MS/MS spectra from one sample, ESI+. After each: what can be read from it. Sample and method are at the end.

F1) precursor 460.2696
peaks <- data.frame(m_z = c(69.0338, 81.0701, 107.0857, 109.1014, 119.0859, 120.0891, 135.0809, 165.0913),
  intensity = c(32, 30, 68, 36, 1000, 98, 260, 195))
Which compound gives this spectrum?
Tentative formulas, best first: C26H38NO6+ 0.83. If C26H38NO6+: fragments: 165.0913 C10H13O2+, 135.0809 C9H11O+, 119.0859 C9H11+, 107.0857 C8H11+. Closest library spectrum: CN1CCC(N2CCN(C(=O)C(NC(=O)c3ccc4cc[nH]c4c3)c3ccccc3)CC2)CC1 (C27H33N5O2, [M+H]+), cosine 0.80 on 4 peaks; too weak to name it. RT = 4.8 min

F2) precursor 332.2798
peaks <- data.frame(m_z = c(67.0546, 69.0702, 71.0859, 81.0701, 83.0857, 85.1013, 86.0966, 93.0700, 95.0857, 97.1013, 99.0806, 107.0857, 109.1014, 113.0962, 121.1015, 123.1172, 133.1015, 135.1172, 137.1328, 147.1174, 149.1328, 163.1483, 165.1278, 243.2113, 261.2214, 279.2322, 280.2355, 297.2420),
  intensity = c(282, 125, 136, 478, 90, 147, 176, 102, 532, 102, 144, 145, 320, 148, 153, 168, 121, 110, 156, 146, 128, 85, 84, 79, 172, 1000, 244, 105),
  ann = c("C5H7+", "C5H9+", "C5H11+", "C6H9+", "C6H11+", "C6H13+", NA, "C7H9+", "C7H11+", "C7H13+", "C6H11O+", "C8H11+", "C8H13+", "C7H13O+", "C9H13+", "C9H15+", "C10H13+", "C10H15+", "C10H17+", "C11H15+", "C11H17+", "C12H19+", "C11H17O+", "C18H27+", "C18H29O+", "C18H31O2+", NA, NA))
Which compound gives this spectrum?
Ion C18H38NO4+, likely [M+NH4]+ of C18H34O4; structure open. RT = 4.8 min

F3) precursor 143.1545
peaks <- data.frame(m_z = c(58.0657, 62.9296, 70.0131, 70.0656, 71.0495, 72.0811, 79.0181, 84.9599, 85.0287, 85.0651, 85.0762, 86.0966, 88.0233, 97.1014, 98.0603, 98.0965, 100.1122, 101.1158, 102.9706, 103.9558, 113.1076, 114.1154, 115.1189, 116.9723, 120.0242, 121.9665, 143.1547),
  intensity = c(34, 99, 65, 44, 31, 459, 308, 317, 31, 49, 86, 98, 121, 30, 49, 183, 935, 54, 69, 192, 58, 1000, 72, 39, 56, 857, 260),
  ann = c(NA, NA, NA, "C4H8N+", NA, "C4H10N+", NA, NA, NA, NA, "C4H9N2+", "C5H12N+", NA, NA, NA, "C6H12N+", "C6H14N+", NA, NA, NA, "C6H13N2+", NA, NA, NA, NA, NA, "C8H19N2+ precursor"))
Annotation?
Ion C8H19N2+, likely [M+H]+ of C8H18N2; structure open. RT = 4.8 min

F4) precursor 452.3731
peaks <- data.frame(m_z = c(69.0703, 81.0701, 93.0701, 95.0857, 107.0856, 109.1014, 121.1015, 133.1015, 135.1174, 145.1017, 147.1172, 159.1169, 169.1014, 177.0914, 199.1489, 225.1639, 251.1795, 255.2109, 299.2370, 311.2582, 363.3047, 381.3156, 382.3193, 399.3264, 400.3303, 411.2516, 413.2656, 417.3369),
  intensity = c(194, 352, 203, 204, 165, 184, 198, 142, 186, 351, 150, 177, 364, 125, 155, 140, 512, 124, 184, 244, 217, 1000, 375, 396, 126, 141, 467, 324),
  ann = c("C5H9+", "C6H9+", "C7H9+", "C7H11+", "C8H11+", "C8H13+", "C9H13+", "C10H13+", "C10H15+", "C11H13+", "C11H15+", "C12H15+", "C13H13+", "C11H13O2+", "C15H19+", "C17H21+", NA, NA, NA, "C19H35O3+", "C27H39+", "C27H41O+", NA, "C27H43O2+", NA, NA, NA, "C27H45O3+"))
What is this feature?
Ion C27H50NO4+, likely [M+NH4]+ of C27H46O4; structure open. Class: Steroids and steroid derivatives. RT = 4.8 min.
Possible structures for C27H46O4 [M+NH4]+ (probability): CC(CO)CCCC(C)C1CCC2C3C(O)C=C4CC(O)CCC4(C)C3CC(O)C12C: 0.08; 5-Cholestene-3beta,7alpha,12alpha,25-tetrol, CC(CCCC(C)(C)O)C1CCC2C3C(O)C=C4CC(O)CCC4(C)C3CC(O)C12C: 0.05; none of these: 0.87

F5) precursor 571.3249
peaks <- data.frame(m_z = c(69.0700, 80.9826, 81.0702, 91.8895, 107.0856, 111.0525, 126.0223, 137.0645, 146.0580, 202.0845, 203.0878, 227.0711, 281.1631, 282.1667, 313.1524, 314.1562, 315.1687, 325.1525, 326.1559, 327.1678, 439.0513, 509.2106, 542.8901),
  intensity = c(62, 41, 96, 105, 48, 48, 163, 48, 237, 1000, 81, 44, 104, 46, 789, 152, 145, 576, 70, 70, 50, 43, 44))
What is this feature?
Low-mass fragments fit 81.0702 C6H9+, 69.0700 C5H9+. No formula scored well. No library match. RT = 4.9 min

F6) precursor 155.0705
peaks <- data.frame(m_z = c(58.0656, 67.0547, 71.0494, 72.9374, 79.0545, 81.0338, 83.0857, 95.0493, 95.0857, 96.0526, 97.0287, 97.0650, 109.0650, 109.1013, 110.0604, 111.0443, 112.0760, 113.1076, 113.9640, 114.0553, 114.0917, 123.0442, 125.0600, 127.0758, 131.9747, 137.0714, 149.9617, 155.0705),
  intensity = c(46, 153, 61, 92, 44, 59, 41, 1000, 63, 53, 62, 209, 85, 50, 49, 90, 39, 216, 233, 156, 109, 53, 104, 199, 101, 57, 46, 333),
  ann = c(NA, "C5H7+", "C4H7O+", NA, "C6H7+", "C5H5O+", "C6H11+", "C6H7O+", NA, NA, "C5H5O2+", "C6H9O+", "C7H9O+", NA, NA, "C6H7O2+", NA, NA, NA, NA, NA, "C7H7O2+", "C7H9O2+", "C7H11O2+", NA, NA, NA, "C8H11O3+ precursor"))
Annotation?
Ion C8H11O3+, likely [M+H]+ of C8H10O3; structure open. RT = 4.9 min

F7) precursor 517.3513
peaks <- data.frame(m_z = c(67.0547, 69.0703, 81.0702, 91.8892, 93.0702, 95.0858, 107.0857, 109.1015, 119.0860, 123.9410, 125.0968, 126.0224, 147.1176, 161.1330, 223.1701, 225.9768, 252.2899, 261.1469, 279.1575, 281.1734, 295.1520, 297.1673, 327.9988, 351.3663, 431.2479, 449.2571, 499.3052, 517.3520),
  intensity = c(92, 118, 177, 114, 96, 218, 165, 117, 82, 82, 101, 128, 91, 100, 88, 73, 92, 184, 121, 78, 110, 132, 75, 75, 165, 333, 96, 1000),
  ann = c("C5H7+", "C5H9+", "C6H9+", NA, "C7H9+", "C7H11+", "C8H11+", "C8H13+", "C9H11+", NA, "C8H13O+", NA, "C11H15+", "C12H17+", "C14H23O2+", NA, NA, "C14H22NaO3+", "C14H24NaO4+", "C14H26NaO4+", "C14H24NaO5+", "C14H26NaO5+", NA, NA, NA, NA, NA, "C29H50NaO6+ precursor"))
What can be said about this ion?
Ion C29H50NaO6+, likely [M+Na]+ of C29H50O6; structure open. This ion alone may not settle the call. RT = 4.9 min

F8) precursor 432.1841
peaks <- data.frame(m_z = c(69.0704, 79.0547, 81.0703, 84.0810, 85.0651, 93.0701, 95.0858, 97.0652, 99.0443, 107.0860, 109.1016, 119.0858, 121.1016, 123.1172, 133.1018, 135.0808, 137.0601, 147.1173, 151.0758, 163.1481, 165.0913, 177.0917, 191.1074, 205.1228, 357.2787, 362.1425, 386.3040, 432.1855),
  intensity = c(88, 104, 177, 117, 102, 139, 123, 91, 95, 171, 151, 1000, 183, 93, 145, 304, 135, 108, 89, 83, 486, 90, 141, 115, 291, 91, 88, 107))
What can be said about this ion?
Tentative formulas, best first: C23H30NO5S+ 0.77. The first would be C23H29NO5S as [M+H]+. If C23H30NO5S+: peaks explained: 362.1425 C19H24NO4S+, 205.1228 C13H17O2+, 191.1074 C12H15O2+, 177.0917 C11H13O2+, 165.0913 C10H13O2+, 163.1481 C12H19+, 151.0758 C9H11O2+, 147.1173 C11H15+, 137.0601 C8H9O2+, 135.0808 C9H11O+, 133.1018 C10H13+, 123.1172 C9H15+, 121.1016 C9H13+, 119.0858 C9H11+, 109.1016 C8H13+, 107.0860 C8H11+, 99.0443 C5H7O2+, 97.0652 C6H9O+, 95.0858 C7H11+, 93.0701 C7H9+, 85.0651 C5H9O+, 84.0810 C5H10N+, 81.0703 C6H9+, 79.0547 C6H7+, 69.0704 C5H9+. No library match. RT = 4.9 min

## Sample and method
Source: Homo sapiens
Mass spectrometer: Q Exactive
Preparation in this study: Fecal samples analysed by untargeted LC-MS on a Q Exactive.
Clinical group: inflammatory bowel disease
Material: feces
Title: IBD Stool Samples Metabolomics
Accession: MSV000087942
